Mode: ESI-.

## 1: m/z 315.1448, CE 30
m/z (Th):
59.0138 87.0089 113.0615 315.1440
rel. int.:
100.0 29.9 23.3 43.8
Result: Ion formula probably C15H23O7-. Estimated probability 0.84. The spectrum may be mixed. Retention time: 19.2 min.
Peak assignments: 315.1440 = C15H23O7- precursor; 113.0615 = C6H9O2-; 87.0089 = C3H3O3-; 59.0138 = C2H3O2-

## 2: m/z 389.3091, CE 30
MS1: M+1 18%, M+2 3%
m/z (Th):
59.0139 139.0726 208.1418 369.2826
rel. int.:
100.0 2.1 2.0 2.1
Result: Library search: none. Ranked ion formulas (unconfirmed): C22H45O3S-, score 0.60. The first would be C22H46O3S as [M-H]-. Retention time: 19.1 min.

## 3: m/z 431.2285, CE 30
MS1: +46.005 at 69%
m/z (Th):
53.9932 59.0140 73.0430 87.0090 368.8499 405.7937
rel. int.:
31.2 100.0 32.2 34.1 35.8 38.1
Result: Composition C21H35O9-; not identified further. This scan alone may not settle the call. Some main peaks are unassigned, so the spectrum may be mixed. Retention time: 19.1 min.

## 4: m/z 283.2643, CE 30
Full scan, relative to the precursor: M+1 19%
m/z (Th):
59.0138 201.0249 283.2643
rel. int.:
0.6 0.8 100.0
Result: Composition C18H35O2-; not identified further. Retention time: 19.2 min.

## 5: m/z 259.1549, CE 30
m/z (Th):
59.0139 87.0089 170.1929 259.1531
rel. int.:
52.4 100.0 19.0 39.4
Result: C13H23O5-; most likely C13H24O5 as [M-H]-. No structure assigned. Estimated probability 0.76. The spectrum may be mixed. Retention time: 19.1 min.
Peak assignments: 259.1531 = C13H23O5- precursor; 87.0089 = C3H3O3- (C10H20O2 lost); 59.0139 = C2H3O2-

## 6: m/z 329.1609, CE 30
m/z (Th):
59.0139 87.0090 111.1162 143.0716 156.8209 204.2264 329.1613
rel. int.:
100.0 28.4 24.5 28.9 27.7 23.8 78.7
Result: Composition C16H25O7-; not identified further. This scan alone may not settle the call. Estimated probability 0.90. The spectrum may be mixed. Retention time: 19.1 min.
Peak assignments: 329.1613 = C16H25O7- precursor; 143.0716 = C7H11O3- (C9H14O4 lost); 87.0090 = C3H3O3-; 59.0139 = C2H3O2-

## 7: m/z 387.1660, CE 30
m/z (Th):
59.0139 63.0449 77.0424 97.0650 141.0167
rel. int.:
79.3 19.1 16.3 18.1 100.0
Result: Composition C18H27O9-; not identified further. This scan alone may not settle the call. Estimated probability 0.93. The spectrum may be mixed. Retention time: 19.2 min.
Peak assignments: 97.0650 = C6H9O-; 63.0449 = C2H7O2-; 59.0139 = C2H3O2-

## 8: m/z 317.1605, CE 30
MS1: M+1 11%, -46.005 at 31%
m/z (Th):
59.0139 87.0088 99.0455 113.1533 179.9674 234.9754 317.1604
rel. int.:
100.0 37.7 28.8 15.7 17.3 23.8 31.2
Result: Ion formula probably C15H25O7-. Estimated probability 0.50. Retention time: 19.1 min.
Peak assignments: 317.1604 = C15H25O7- precursor; 99.0455 = C5H7O2-; 87.0088 = C3H3O3-; 59.0139 = C2H3O2-

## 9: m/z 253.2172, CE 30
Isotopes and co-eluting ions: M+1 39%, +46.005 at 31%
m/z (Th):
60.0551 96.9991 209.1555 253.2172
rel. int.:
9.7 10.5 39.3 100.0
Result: Ion formula probably C16H29O2-. May be an in-source fragment. Estimated probability 0.89. Retention time: 19.1 min.
Peak assignments: 253.2172 = C16H29O2- precursor; 209.1555 = C13H21O2- (C3H8 lost)

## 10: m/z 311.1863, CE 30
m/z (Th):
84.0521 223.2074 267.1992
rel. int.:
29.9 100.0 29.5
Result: Tentatively COC(C)(C)CCCC(C)CC=C(C(=O)O)C(C)=CC(=O)O (C17H28O5, [M-H]-). Estimated probability 0.52. The spectrum may be mixed. Retention time: 19.1 min.
Peak assignments: 223.2074 = C15H27O- (C2O4 lost)
Possible structures for C17H28O5 [M-H]- (probability): COC(C)(C)CCCC(C)CC=C(C(=O)O)C(C)=CC(=O)O (52%); 5-oxo-2-(1-oxododecan-2-yl)oxolane-2-carboxylic acid, CCCCCCCCCCC(C=O)C1(C(=O)O)CCC(=O)O1 (5%); not listed (43%)

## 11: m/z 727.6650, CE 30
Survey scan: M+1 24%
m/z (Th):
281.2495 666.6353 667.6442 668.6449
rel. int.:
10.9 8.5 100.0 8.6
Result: Ion formula probably C44H88NO6-. The selected precursor is its M+1 isotope peak. Retention time: 19.1 min.

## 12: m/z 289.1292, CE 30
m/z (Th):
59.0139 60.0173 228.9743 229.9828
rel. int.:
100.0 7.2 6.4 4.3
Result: Ion formula probably C13H21O7-. This scan alone may not settle the call. Estimated probability 0.79. The spectrum may be mixed. Retention time: 19.1 min.
Peak assignments: 59.0139 = C2H3O2-

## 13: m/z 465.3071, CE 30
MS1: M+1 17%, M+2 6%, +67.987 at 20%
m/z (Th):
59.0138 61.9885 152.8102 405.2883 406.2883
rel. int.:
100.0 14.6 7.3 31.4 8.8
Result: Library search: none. Ranked ion formulas (unconfirmed): C24H41N4O5-, score 0.29. Retention time: 19.2 min.

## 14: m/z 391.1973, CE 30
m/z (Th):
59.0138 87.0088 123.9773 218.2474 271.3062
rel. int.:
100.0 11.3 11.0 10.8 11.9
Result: Ion formula probably C18H31O9-. This scan alone may not settle the call. Estimated probability 0.87. The spectrum may be mixed. Retention time: 19.2 min.
Peak assignments: 87.0088 = C3H3O3-; 59.0138 = C2H3O2-

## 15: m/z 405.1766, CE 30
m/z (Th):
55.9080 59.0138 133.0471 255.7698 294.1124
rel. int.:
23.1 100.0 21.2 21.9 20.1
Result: Ion formula probably C18H29O10-. This scan alone may not settle the call. Estimated probability 0.85. The spectrum may be mixed. Retention time: 19.2 min.
Peak assignments: 59.0138 = C2H3O2-

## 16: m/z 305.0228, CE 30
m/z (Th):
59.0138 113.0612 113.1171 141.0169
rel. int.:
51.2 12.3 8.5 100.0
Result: Probably not a sample metabolite as such: salt cluster ion, C8H12O8Na3-. Estimated probability 0.97. Retention time: 19.1 min.

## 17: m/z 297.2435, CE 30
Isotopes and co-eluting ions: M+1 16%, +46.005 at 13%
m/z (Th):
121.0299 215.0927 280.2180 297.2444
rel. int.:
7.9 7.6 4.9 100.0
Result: Composition C18H33O3-; not identified further. This scan alone may not settle the call. Retention time: 19.1 min.

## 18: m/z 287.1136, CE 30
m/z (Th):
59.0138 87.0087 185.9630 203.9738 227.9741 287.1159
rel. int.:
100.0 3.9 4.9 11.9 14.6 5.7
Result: Ion formula probably C13H19O7-. Estimated probability 0.56. The spectrum may be mixed. Retention time: 19.1 min.
Peak assignments: 287.1159 = C13H19O7- precursor; 59.0138 = C2H3O2-

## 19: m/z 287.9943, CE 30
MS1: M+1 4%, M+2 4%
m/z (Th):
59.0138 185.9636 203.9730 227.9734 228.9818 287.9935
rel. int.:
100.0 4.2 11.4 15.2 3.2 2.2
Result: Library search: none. Ranked ion formulas (unconfirmed): C8H8N3O5P2-, score 0.53; C6H11NO8PS-, score 0.29. The first would be C8H9N3O5P2 as [M-H]-. Assuming C8H8N3O5P2-: fragment formulas: 227.9734 C6H4N3O3P2-, 203.9730 C4H4N3O3P2-, 59.0138 C2H3O2-. Neutral losses: C2H4O2 to 227.9734. Retention time: 19.2 min.

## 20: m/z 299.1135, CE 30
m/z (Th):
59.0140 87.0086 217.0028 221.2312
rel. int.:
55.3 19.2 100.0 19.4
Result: Ion formula probably C14H19O7-. This scan alone may not settle the call. The spectrum may be mixed. Retention time: 19.1 min.

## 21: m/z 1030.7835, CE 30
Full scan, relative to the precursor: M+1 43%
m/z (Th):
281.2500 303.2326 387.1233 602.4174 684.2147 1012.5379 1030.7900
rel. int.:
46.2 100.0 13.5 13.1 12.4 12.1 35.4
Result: Ion formula probably C61H109NO9P-. Estimated probability 0.56. Retention time: 19.1 min.
Peak assignments: 1030.7900 = C61H109NO9P- precursor; 602.4174 = C32H61NO7P-; 387.1233 = C24H19O5-; 303.2326 = C20H31O2-
Possible structures for C61H110NO9P [M-H]- (probability): CCC=CCC=CCC=CCC=CCCCCCCC(=O)OC(COC(=O)CCCCCCCCCC=CCCCCCC)COP(=O)(O)OCCNC(=O)CCCCCCCCCCCCCCCCC (8%); CCC=CCC=CCC=CCC=CCCCCCCC(=O)OC(COC(=O)CCCCC=CCCCCCCCCCCC)COP(=O)(O)OCCNC(=O)CCCCCCCCCCCCCCCCC (3%); not listed (89%)

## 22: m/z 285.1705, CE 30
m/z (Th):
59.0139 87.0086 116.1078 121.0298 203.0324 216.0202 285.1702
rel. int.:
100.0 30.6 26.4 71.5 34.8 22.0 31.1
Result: Ion formula probably C15H25O5-. Estimated probability 0.57. The spectrum may be mixed. Retention time: 19.2 min.
Peak assignments: 285.1702 = C15H25O5- precursor; 121.0298 = C7H5O2- (C8H20O3 lost); 87.0086 = C3H3O3- (C12H22O2 lost); 59.0139 = C2H3O2-

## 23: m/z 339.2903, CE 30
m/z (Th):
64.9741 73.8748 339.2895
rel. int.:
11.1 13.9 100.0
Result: Ion formula probably C21H39O3-. This scan alone may not settle the call. The spectrum may be mixed. Retention time: 19.2 min.

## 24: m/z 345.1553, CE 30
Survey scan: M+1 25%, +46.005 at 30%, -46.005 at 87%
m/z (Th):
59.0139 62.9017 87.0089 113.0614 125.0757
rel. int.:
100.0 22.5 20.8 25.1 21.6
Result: Ion formula probably C16H25O8-. Estimated probability 0.80. Retention time: 19.1 min.
Peak assignments: 113.0614 = C6H9O2-; 87.0089 = C3H3O3-; 59.0139 = C2H3O2-

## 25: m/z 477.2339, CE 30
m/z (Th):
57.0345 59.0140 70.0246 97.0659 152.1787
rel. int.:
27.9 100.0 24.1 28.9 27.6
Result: Ion formula probably C22H37O11-. Estimated probability 0.72. The spectrum may be mixed. Retention time: 19.2 min.
Peak assignments: 97.0659 = C6H9O-; 59.0140 = C2H3O2-; 57.0345 = C3H5O-

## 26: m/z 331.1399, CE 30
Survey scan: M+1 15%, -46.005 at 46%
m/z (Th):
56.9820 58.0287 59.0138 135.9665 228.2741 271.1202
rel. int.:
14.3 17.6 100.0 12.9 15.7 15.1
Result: Composition C15H23O8-; not identified further. This scan alone may not settle the call. Estimated probability 0.97. Retention time: 19.1 min.
Peak assignments: 59.0138 = C2H3O2-

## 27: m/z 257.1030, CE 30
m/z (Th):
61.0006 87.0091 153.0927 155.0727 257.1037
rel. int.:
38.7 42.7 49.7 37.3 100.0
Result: Ion formula probably C12H17O6-. Estimated probability 0.90. The spectrum may be mixed. Retention time: 19.1 min.
Peak assignments: 257.1037 = C12H17O6- precursor; 153.0927 = C9H13O2- (C3H4O4 lost); 87.0091 = C3H3O3- (C9H14O3 lost)

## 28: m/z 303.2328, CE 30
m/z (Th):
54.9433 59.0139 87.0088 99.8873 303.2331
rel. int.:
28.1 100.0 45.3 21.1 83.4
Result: Composition C20H31O2-; not identified further. This scan alone may not settle the call. Estimated probability 0.94. The spectrum may be mixed. Retention time: 19.2 min.
Peak assignments: 303.2331 = C20H31O2- precursor; 59.0139 = C2H3O2-

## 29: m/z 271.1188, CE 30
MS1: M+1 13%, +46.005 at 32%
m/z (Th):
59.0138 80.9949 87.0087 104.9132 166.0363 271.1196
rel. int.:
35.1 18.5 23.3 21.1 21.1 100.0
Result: Composition C13H19O6-; not identified further. This scan alone may not settle the call. Retention time: 19.2 min.

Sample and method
MS platform: Thermo Orbitrap ID-X Tribrid
Run details: run type: pooled QC; method: negative mode lipidomics, C18; chromatography: Reversed phase; Thermo Accucore Vanquish C18+ UHPLC (100 x 2.1mm, 1.5um); material: Worms
Data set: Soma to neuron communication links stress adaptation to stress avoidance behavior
